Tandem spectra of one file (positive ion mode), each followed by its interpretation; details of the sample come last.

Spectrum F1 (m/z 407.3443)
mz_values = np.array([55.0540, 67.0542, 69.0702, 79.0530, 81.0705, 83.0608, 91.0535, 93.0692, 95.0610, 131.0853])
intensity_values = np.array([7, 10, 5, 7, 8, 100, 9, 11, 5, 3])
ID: Small ions: 83.0608 C4H7N2+, 81.0705 C6H9+, 69.0702 C5H9+, 67.0542 C5H7+, 55.0540 C4H7+. Observed at 231 s.

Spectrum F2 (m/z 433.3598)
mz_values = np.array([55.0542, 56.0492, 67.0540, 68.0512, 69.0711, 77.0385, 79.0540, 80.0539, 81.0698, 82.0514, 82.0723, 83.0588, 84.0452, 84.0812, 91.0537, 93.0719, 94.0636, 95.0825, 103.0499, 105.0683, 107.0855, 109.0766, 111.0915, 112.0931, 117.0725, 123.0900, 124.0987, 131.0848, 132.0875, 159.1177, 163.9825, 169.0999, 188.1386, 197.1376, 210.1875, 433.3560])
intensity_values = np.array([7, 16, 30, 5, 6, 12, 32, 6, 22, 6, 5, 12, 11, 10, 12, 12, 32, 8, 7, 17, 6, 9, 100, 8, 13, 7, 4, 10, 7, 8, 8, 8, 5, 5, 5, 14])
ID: Small ions: 159.1177 C12H15+, 111.0915 C6H11N2+, 109.0766 C6H9N2+, 107.0855 C8H11+, 84.0812 C5H10N+, 84.0452 C4H6NO+, 81.0698 C6H9+, 79.0540 C6H7+, 77.0385 C6H5+, 69.0711 C5H9+, 56.0492 C3H6N+, 55.0542 C4H7+. Observed at 247 s.

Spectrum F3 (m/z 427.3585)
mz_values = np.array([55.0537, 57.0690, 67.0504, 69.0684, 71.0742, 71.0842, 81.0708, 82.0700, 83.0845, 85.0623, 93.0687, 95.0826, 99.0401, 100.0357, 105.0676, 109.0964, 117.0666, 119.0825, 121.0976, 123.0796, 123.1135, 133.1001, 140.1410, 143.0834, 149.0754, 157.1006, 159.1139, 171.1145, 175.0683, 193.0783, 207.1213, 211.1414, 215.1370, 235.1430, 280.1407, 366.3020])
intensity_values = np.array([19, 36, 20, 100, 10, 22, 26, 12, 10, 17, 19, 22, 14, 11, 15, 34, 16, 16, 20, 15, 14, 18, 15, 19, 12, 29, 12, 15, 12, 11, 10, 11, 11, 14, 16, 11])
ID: Small ions: 83.0845 C6H11+, 81.0708 C6H9+, 71.0842 C5H11+, 69.0684 C5H9+, 57.0690 C4H9+, 55.0537 C4H7+. Observed at 253 s.

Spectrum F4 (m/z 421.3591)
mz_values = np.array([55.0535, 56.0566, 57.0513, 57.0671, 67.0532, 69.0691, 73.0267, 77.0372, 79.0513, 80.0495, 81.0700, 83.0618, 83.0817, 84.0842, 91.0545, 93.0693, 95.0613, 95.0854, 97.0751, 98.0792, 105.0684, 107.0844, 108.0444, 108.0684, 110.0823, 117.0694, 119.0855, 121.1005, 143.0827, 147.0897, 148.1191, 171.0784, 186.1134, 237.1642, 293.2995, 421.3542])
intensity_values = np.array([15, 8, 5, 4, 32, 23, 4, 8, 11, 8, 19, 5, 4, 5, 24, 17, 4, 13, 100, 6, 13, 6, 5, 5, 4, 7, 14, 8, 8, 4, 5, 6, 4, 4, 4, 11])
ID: Candidate ion formulas, none certain: C26H49N2S+ (82% of fragment height). Small ions: 119.0855 C9H11+, 95.0854 C7H11+, 91.0545 C7H7+, 81.0700 C6H9+, 80.0495 C5H6N+, 69.0691 C5H9+, 55.0535 C4H7+. Possible markers: 91.0545 (benzyl or tropylium). Observed at 242 s.

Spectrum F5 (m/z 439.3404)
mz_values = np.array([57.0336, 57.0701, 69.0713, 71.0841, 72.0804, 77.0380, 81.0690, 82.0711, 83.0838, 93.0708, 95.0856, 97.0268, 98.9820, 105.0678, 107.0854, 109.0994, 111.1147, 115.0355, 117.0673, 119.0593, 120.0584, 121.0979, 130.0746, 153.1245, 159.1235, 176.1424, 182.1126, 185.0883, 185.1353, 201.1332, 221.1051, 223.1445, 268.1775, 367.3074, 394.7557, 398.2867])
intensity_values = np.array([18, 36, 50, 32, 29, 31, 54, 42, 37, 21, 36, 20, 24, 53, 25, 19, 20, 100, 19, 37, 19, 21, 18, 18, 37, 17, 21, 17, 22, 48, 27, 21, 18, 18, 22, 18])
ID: Small ions: 107.0854 C8H11+, 95.0856 C7H11+, 93.0708 C7H9+, 72.0804 C4H10N+, 71.0841 C5H11+, 69.0713 C5H9+, 57.0701 C4H9+, 57.0336 C3H5O+. Observed at 238 s.

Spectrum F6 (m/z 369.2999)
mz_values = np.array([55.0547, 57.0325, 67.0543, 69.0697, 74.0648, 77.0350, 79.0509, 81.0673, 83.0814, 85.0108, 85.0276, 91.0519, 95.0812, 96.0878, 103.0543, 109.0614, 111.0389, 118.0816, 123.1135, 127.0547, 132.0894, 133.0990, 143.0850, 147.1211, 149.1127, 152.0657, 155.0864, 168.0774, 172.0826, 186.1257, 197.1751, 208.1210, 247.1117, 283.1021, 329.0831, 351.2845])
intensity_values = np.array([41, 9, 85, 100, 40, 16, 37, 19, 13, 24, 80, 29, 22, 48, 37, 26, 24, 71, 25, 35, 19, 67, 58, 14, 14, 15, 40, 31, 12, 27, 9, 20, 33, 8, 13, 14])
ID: Ion formula probably C22H41O4+. Much of the strong signal is not assigned to this ion. Observed at 235 s.

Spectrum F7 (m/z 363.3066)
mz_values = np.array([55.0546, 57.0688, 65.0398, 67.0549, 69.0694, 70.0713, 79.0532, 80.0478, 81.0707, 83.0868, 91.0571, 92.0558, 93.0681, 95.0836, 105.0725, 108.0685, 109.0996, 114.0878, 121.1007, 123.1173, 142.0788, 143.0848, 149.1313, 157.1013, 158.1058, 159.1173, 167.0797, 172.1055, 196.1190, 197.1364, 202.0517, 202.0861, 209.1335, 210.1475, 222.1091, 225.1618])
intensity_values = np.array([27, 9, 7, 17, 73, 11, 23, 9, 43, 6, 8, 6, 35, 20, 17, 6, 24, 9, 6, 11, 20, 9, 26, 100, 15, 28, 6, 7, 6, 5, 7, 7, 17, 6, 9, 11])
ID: Candidate ion formulas, none certain: C27H39+ (75% of fragment height). Small ions: 159.1173 C12H15+, 157.1013 C12H13+, 123.1173 C9H15+, 83.0868 C6H11+, 81.0707 C6H9+, 69.0694 C5H9+, 67.0549 C5H7+, 65.0398 C5H5+, 57.0688 C4H9+, 55.0546 C4H7+. Observed at 254 s.

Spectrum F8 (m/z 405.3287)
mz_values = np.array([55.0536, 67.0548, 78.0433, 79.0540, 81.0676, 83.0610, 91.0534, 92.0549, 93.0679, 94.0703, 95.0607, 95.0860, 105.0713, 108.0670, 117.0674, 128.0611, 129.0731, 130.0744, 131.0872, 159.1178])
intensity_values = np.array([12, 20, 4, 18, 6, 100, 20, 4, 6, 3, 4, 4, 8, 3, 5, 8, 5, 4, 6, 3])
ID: Candidate ion formulas, none certain: C25H45N2S+ (66% of fragment height). Small ions: 83.0610 C4H7N2+, 79.0540 C6H7+, 67.0548 C5H7+, 55.0536 C4H7+. Observed at 227 s.

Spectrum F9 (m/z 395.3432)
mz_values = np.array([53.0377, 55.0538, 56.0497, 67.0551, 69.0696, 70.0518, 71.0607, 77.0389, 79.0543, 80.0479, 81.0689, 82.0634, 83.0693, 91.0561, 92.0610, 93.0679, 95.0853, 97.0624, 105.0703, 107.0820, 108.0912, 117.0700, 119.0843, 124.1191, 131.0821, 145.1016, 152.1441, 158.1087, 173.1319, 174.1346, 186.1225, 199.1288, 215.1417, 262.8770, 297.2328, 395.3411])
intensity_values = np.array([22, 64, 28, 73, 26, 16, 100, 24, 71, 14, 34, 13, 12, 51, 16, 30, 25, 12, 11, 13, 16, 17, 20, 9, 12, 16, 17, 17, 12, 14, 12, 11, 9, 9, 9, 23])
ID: Small ions: 152.1441 C10H18N+, 145.1016 C11H13+, 117.0700 C9H9+, 105.0703 C8H9+, 95.0853 C7H11+, 79.0543 C6H7+, 77.0389 C6H5+, 71.0607 C3H7N2+, 69.0696 C5H9+, 67.0551 C5H7+, 56.0497 C3H6N+, 55.0538 C4H7+. Observed at 233 s.

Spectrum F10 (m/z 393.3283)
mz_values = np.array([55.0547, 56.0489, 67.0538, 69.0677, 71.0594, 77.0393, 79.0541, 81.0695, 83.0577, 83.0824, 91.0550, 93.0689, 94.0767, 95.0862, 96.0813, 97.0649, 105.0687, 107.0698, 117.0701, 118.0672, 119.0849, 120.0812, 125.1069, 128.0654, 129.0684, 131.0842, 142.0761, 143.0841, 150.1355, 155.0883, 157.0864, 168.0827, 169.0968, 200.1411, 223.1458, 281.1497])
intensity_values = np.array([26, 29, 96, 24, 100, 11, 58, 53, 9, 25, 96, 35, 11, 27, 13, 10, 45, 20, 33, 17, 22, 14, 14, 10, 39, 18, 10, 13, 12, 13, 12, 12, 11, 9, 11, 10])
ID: Candidate ion formulas, none certain: C20H45N2O5+ (88% of fragment height). Small ions: 120.0812 C8H10N+, 117.0701 C9H9+, 107.0698 C4H11O3+, 96.0813 C6H10N+, 95.0862 C7H11+, 91.0550 C7H7+, 79.0541 C6H7+, 77.0393 C6H5+, 71.0594 C3H7N2+, 56.0489 C3H6N+, 55.0547 C4H7+. Possible markers: 91.0550 (benzyl or tropylium). Observed at 228 s.

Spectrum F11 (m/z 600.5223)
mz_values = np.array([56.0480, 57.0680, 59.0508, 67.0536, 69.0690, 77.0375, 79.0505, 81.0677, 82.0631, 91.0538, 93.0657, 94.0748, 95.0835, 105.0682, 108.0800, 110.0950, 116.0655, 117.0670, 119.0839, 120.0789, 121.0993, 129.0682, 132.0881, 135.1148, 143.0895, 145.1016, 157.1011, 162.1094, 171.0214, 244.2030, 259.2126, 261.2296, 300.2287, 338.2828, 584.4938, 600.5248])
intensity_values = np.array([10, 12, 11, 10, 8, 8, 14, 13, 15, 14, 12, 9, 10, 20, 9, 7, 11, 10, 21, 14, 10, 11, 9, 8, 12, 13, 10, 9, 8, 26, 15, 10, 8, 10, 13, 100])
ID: Small ions: 157.1011 C12H13+, 145.1016 C11H13+, 69.0690 C5H9+, 56.0480 C3H6N+. Observed at 253 s.

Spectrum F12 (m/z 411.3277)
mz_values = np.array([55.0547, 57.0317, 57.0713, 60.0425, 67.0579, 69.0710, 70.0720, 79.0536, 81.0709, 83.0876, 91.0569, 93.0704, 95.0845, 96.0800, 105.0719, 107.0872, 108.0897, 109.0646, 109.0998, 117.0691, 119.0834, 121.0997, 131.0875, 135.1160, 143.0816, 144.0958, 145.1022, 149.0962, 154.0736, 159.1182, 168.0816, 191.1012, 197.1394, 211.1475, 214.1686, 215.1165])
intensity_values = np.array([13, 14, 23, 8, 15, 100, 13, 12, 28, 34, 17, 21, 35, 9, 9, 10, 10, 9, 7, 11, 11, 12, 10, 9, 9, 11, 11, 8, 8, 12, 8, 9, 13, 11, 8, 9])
annotation = ["C4H7+", "", "C4H9+", "", "", "C5H9+", "", "C6H7+", "C6H9+", "", "", "C7H9+", "C7H11+", "", "", "", "", "C7H9O+", "C8H13+", "C9H9+", "", "C9H13+", "", "C10H15+", "", "", "C11H13+", "C10H13O+", "", "", "", "", "", "C16H19+", "", ""]
ID: Composition C28H43O2+; not identified further. A better scan would help confirm this. (p = 0.97). Observed at 237 s.
Structure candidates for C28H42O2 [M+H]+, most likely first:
CC(C)C(C)C=CC(C)C1CCC2C3=CC(=O)C4(O)CC=CCC4(C)C3CCC21C (0.10)
cyathisterone, CC(C)C(C)C=CC(C)C1CCC2C3=CC(=O)C4CC(=O)CCC4(C)C3CCC21C (0.07)
other (0.83)

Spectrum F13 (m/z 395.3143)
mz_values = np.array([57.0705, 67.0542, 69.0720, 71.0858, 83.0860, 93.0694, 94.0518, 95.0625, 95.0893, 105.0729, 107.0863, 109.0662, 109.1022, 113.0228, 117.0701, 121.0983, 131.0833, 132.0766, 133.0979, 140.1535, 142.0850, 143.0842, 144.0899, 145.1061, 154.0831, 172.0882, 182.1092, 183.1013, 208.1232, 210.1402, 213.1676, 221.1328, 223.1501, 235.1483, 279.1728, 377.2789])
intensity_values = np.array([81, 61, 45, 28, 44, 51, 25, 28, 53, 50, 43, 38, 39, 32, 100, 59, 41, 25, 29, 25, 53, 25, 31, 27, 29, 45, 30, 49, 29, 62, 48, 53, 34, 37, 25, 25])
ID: Ion formula probably C24H43O4+. Much of the strong signal is not assigned to this ion. Observed at 245 s.

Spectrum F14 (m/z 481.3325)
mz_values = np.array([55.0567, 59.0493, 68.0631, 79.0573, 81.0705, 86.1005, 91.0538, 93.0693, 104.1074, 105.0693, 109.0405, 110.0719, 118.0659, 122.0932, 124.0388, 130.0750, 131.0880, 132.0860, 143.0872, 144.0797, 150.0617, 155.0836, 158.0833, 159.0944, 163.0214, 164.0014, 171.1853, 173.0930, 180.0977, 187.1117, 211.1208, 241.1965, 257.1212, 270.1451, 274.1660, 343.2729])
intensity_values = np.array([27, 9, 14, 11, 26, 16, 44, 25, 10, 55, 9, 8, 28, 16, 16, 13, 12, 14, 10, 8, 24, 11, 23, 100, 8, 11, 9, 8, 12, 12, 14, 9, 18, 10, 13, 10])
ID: Small ions: 171.1853 C10H23N2+, 118.0659 C8H8N+, 104.1074 C5H14NO+, 81.0705 C6H9+, 59.0493 C3H7O+. Observed at 255 s.

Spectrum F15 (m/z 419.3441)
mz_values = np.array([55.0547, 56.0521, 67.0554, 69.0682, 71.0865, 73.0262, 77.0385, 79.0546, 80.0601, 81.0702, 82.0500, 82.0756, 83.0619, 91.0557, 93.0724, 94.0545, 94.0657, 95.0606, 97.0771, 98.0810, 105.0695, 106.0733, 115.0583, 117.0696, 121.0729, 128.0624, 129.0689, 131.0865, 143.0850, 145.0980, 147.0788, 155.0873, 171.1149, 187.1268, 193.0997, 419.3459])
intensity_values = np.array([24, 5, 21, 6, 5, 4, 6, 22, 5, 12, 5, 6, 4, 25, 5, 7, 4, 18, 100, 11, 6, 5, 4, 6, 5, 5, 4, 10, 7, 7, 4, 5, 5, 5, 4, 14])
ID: Small ions: 97.0771 C5H9N2+, 95.0606 C5H7N2+, 81.0702 C6H9+, 79.0546 C6H7+, 77.0385 C6H5+, 67.0554 C5H7+, 55.0547 C4H7+. Observed at 237 s.

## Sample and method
Study organism: Marine sponges, algae and tunicates
Study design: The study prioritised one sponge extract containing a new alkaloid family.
This injection: method: UPLC-QTOF MS/MS, Agilent 6545; extract: n-BuOH partition of EtOH extract; material: marine sponge n-BuOH extract
Dataset: Marine Specimens Lab
